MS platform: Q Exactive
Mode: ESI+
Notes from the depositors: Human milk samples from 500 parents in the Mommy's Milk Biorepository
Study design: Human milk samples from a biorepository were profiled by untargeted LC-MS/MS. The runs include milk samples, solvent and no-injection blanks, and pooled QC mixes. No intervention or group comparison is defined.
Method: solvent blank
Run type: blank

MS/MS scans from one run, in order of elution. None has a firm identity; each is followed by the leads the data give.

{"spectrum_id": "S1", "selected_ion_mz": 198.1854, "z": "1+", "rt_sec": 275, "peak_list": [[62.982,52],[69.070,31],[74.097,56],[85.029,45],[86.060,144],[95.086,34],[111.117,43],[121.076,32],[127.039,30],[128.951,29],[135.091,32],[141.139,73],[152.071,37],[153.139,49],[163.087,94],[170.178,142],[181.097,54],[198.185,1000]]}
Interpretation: Ion C12H24NO+, likely [M+H]+ of C12H23NO; structure open.

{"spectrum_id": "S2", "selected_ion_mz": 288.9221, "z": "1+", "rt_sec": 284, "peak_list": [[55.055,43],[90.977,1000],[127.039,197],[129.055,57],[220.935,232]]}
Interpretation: Reads as inorganic or metal-containing ion.

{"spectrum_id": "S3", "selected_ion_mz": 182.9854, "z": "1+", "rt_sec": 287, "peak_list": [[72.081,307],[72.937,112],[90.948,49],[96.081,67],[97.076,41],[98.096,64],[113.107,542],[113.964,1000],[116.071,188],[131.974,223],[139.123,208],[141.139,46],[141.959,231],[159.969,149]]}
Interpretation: Reads as inorganic or metal-containing ion.

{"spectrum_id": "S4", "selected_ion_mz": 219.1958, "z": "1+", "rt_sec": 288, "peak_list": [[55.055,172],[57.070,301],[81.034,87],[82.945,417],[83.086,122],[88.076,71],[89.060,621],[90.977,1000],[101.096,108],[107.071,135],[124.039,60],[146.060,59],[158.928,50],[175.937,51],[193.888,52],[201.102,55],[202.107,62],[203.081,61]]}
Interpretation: Tentative composition C12H27O3+. Class: Organooxygen compounds.
Fragment ions: 55.055 C4H7+ | 57.070 C4H9+ | 83.086 C6H11+ | 101.096 C6H13O+ | 107.071 C4H11O3+

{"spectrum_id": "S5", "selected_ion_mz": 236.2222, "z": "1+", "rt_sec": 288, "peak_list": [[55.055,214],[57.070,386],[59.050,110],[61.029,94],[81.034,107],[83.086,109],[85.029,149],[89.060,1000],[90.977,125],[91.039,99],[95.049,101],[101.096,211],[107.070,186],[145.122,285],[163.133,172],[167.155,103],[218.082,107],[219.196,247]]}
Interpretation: Tentatively 1-[2-(2-butoxyethoxy)ethoxy]butane, CCCCOCCOCCOCCCC (C12H26O3, [M+NH4]+). Class: Organooxygen compounds.
Fragment ions: 55.055 C4H7+ | 57.070 C4H9+ | 59.050 C3H7O+ | 61.029 C2H5O2+ | 83.086 C6H11+ | 91.039 C3H7O3+ | 101.096 C6H13O+ | 107.070 C4H11O3+ | 163.133 C8H19O3+ | 219.196 C12H27O3+
Candidates for C12H26O3 [M+NH4]+, with the chance of each: 1-[2-(2-butoxyethoxy)ethoxy]butane, CCCCOCCOCCOCCCC (58%) | other (42%)

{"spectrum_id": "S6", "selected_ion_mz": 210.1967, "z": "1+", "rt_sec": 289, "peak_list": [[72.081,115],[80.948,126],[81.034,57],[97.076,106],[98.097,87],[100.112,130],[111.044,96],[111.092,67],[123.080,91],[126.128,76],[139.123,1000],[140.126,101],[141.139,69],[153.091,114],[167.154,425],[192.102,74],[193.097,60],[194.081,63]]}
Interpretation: Tentative composition C12H24N3+.
Fragment ions: 72.081 C4H10N+ | 97.076 C5H9N2+ | 98.097 C6H12N+ | 100.112 C6H14N+ | 111.092 C6H11N2+ | 126.128 C8H16N+ | 139.123 C8H15N2+ | 141.139 C8H17N2+ | 167.154 C10H19N2+

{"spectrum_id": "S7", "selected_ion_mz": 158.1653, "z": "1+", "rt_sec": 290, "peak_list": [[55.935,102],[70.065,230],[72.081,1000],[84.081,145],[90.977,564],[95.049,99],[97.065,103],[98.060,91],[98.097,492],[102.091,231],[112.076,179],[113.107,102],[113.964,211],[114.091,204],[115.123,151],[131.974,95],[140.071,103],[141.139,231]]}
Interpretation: Ion C8H20N3+, likely [M+H]+ of C8H19N3; structure open.
Fragment ions: 70.065 C4H8N+ | 72.081 C4H10N+ | 84.081 C5H10N+ | 98.097 C6H12N+ | 113.107 C6H13N2+ | 115.123 C6H15N2+ | 141.139 C8H17N2+

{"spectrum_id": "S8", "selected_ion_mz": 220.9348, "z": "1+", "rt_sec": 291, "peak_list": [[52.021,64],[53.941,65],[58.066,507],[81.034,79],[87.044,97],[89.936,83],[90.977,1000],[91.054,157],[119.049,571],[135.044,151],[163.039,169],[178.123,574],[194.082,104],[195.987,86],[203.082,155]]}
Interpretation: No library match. No confident formula.
